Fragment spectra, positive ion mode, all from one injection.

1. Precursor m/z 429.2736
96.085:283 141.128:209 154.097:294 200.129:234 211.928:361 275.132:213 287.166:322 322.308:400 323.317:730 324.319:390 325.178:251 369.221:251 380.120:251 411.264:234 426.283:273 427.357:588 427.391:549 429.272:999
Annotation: Mass differences fit H2O to 411.264. Small ions: 141.128 C9H17O+. It comes off at 6.0 min.

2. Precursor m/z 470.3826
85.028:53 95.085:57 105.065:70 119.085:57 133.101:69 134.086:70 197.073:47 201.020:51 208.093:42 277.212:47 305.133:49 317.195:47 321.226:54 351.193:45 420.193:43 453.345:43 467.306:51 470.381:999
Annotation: Tentative composition C27H52NO5+. This spectrum alone may not be enough to confirm it. It comes off at 6.4 min.

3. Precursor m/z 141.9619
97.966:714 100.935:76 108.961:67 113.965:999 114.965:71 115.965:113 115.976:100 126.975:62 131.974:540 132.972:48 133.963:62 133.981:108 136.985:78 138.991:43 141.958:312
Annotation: Reads as inorganic or metal-containing ion. Confidence 0.80. It comes off at 10.0 min.

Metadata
Species: Homo sapiens
Instrument: maXis
Preparation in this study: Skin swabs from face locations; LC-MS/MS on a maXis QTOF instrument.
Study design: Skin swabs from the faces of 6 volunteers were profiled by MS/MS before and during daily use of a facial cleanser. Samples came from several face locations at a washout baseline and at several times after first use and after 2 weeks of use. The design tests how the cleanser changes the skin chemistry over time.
Sample metadata: material: facial skin swab; time: day 14, 84 hours after use; treatment: Colgate facial cleanser
Project: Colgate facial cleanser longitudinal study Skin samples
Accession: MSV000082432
